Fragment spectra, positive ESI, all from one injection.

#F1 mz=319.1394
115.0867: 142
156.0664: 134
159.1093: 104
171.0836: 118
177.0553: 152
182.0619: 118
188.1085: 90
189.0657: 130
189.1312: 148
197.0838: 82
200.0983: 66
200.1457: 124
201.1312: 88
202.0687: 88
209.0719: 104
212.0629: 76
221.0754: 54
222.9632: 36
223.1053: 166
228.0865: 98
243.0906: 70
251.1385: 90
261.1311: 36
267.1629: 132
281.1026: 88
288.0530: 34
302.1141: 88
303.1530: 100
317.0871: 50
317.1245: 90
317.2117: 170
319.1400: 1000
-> Precursor loses NH3 to 302.1141. Low-mass fragments fit 115.0867 C5H11N2O+. No formula scored well. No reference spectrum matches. RT 129 s.

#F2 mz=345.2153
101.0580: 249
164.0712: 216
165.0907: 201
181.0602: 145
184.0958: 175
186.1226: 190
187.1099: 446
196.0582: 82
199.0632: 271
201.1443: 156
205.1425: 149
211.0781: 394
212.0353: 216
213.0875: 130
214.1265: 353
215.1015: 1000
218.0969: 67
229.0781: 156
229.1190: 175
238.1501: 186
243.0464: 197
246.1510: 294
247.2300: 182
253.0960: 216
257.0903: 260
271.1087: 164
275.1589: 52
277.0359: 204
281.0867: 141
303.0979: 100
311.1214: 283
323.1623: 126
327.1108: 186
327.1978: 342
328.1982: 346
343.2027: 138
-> Tentative composition C15H29N4O5+. This scan alone may not settle the call. RT 139 s.

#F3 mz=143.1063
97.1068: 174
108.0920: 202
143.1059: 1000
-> Tentative composition C8H15O2+. May be an in-source fragment. RT 240 s.

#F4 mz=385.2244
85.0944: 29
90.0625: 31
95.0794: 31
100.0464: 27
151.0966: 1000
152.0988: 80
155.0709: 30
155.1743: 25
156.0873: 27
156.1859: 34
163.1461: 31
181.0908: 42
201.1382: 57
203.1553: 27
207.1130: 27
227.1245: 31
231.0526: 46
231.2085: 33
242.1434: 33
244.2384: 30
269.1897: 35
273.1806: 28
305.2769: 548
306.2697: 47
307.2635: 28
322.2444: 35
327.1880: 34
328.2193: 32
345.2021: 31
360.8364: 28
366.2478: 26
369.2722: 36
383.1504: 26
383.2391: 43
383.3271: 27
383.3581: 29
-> Tentatively 2-[2-(2-undecoxyethoxy)ethoxy]ethyl hydrogen sulfate, CCCCCCCCCCCOCCOCCOCCOS(=O)(=O)O or a related isomer (C17H36O7S, [M+H]+). Class: Organic sulfuric acids and derivatives. This scan alone may not settle the call. RT 304 s.
Peaks: 231.0526 C6H15O7S+; 151.0966 C6H15O4+
Structure candidates for C17H36O7S [M+H]+, most likely first: 2-[2-(2-undecoxyethoxy)ethoxy]ethyl hydrogen sulfate, CCCCCCCCCCCOCCOCCOCCOS(=O)(=O)O: 54%; not listed: 46%

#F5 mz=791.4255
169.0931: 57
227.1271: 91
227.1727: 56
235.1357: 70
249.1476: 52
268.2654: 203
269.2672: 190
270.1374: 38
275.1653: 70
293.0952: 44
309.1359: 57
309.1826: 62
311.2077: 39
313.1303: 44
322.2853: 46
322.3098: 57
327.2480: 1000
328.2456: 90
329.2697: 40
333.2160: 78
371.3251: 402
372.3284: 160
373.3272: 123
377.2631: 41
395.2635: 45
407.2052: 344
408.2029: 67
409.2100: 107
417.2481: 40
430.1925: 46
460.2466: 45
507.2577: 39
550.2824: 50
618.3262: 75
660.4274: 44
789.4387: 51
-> Likely formula C17H36O7S ([2M+Na]+, ion C34H72NaO14S2+). Class: Organic sulfuric acids and derivatives. This ion alone may not settle the call. RT 315 s.
Peaks: 329.2697 C19H37O4+; 327.2480 C17H36NaO4+; 235.1357 C11H23O3S+; 227.1271 C12H19O4+

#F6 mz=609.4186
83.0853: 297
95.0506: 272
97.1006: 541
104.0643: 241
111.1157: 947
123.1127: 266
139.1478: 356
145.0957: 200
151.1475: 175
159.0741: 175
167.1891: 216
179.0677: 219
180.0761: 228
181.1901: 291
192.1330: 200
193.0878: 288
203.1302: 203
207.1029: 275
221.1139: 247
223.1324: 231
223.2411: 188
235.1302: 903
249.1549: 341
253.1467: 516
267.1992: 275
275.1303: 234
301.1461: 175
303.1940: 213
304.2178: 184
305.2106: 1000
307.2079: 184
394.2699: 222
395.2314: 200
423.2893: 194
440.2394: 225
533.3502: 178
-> Possibly a dimer of the ion at 305.2106. Low-mass fragments fit 151.1475 C11H19+, 145.0957 C6H13N2O2+, 139.1478 C10H19+, 111.1157 C8H15+, 97.1006 C7H13+, 83.0853 C6H11+. No formula scored well. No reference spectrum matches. RT 348 s.

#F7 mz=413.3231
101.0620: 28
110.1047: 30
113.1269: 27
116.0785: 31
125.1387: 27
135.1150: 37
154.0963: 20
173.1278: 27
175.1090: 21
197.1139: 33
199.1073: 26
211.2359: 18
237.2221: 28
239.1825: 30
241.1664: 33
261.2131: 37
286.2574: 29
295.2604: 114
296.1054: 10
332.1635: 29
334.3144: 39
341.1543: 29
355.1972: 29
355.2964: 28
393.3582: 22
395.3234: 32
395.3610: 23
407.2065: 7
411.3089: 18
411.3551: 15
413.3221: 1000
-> The ion is C22H46NaO5+. This ion alone may not settle the call. RT 397 s.

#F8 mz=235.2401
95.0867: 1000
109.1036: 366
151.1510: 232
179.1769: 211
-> Tentative composition C17H31+. This scan alone may not settle the call. RT 473 s.
Peaks: 95.0867 C7H11+

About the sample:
Sample origin: Homo sapiens
Instrument: maXis
Preparation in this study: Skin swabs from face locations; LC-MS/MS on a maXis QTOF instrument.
Time: day 14, 24 hours after use
Treatment: Colgate facial cleanser
Material: facial skin swab
Title: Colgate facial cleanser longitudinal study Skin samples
